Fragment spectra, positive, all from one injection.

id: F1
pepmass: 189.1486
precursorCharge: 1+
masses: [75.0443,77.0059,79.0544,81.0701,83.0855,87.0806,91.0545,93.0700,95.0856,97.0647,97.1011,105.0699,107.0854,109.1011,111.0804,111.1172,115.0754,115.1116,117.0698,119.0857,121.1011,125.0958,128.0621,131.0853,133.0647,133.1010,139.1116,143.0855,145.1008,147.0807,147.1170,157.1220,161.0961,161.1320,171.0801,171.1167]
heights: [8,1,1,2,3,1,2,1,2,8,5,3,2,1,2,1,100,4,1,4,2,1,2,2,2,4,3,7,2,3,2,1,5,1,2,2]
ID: Assigned ions: 115.0754 C6H11O2+, 97.1011 C7H13+, 97.0647 C6H9O+, 75.0443 C3H7O2+. Ion C10H21O3+, likely [M+H]+ of C10H20O3; structure open. tR 5.0 min.

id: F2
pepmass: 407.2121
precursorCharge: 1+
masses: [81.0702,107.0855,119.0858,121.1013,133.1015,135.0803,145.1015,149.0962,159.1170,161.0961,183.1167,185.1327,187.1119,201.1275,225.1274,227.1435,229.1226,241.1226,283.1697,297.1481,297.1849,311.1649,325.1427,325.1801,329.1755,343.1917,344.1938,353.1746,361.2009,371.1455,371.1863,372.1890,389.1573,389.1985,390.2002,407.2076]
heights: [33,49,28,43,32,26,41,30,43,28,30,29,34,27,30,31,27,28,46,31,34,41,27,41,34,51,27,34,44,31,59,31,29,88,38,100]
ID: Reads as calcium adduct ion (CaC16H37N3O4S+). This scan alone may not settle the call. tR 5.0 min.

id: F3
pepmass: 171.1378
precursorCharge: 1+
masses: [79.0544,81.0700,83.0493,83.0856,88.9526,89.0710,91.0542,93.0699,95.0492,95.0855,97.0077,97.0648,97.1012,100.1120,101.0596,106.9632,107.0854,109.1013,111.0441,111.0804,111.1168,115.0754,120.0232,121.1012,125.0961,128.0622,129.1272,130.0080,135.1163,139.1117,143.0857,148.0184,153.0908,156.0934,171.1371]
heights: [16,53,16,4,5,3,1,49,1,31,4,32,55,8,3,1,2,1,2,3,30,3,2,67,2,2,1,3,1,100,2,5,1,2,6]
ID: Mass differences fit CH4O to 139.1117, C2H4O2 to 111.1168. Fragments: 139.1117 C9H15O+, 121.1012 C9H13+, 97.1012 C7H13+, 97.0648 C6H9O+, 93.0699 C7H9+, 81.0700 C6H9+. Tentatively the lipid FA 9:1 methyl ester (C10H18O2, [M+H]+). tR 5.0 min.

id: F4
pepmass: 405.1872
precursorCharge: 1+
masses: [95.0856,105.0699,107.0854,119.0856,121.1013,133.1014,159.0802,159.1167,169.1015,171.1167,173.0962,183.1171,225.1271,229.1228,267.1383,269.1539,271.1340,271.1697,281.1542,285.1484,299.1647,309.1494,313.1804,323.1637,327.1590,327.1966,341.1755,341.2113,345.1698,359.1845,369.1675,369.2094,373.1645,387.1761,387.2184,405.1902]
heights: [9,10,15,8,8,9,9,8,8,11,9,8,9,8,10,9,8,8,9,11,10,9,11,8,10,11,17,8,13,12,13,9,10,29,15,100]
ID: Mass differences fit H2O to 387.1761, 2 H2O to 369.1675. Ion formula probably C20H30NaO7+. The call may need more than this one scan. tR 5.1 min.
Chance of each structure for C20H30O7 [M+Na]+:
  Botcinin I, CCCCC(=O)C=CC(=O)OC1C(C)OC2(C)C(O)C(C)C(=O)OC2C1C 11%
  not listed 89%

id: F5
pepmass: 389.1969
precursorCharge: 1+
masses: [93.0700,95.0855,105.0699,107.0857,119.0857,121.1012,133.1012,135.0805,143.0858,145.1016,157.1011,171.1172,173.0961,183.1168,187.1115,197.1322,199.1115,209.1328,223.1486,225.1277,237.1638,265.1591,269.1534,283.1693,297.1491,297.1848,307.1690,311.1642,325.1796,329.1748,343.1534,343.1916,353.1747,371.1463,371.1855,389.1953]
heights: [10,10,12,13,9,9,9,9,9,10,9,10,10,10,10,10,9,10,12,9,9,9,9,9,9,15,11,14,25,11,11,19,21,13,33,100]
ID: Mass differences fit H2O to 371.1855, CH2O2 to 343.1916, C6H12O6 to 209.1328. Assigned ions: 371.1855 C22H27O5+, 353.1747 C22H25O4+, 343.1916 C21H27O4+, 325.1796 C21H25O3+, 311.1642 C20H23O3+, 297.1848 C20H25O2+. Ion C22H29O6+, likely [M+H]+ of C22H28O6; structure open. tR 5.1 min.

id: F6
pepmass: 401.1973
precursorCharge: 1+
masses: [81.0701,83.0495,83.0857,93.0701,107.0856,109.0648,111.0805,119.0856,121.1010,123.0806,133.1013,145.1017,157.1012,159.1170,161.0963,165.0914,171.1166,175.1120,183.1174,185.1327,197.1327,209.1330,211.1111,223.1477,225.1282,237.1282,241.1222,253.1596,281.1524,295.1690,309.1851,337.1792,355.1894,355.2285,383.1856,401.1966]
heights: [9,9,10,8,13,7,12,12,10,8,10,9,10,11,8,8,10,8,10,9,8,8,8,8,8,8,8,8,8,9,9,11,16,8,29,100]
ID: Fragments with one fitting formula: 159.1170 C12H15+, 133.1013 C10H13+, 119.0856 C9H11+, 111.0805 C7H11O+, 107.0856 C8H11+. tR 5.1 min.

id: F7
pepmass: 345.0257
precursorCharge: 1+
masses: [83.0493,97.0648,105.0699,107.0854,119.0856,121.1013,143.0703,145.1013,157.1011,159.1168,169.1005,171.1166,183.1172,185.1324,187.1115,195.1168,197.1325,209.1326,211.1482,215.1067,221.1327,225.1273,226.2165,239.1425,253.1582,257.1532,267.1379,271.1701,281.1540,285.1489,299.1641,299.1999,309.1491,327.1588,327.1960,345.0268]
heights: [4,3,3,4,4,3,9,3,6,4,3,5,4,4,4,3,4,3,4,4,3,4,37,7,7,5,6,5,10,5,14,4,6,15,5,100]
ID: Fragments with one fitting formula: 143.0703 C7H11O3+, 121.1013 C9H13+, 119.0856 C9H11+, 107.0854 C8H11+, 83.0493 C5H7O+. tR 5.2 min.

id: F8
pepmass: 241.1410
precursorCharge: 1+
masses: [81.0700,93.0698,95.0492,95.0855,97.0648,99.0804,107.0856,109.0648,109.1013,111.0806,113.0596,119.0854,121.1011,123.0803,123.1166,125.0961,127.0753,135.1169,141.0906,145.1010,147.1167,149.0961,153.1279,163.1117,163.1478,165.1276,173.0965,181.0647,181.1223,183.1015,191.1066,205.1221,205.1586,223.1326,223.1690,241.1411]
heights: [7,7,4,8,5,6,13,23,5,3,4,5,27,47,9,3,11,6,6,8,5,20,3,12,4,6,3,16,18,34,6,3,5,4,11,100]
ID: Ion formula probably C11H22NaO4+. This ion alone may not settle the call. tR 5.2 min.

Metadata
Source given for the study: environmental samples
MS platform: Q Exactive
Preparation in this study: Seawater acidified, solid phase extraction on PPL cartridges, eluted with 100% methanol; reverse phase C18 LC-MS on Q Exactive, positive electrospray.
Sample: method: C18 reverse phase, Q Exactive, positive ESI; extract: solid phase extraction (PPL), methanol; material: dissolved organic matter from seawater (PPL extract)
Data set: Lab ETNP 2017 and 2018
Accession: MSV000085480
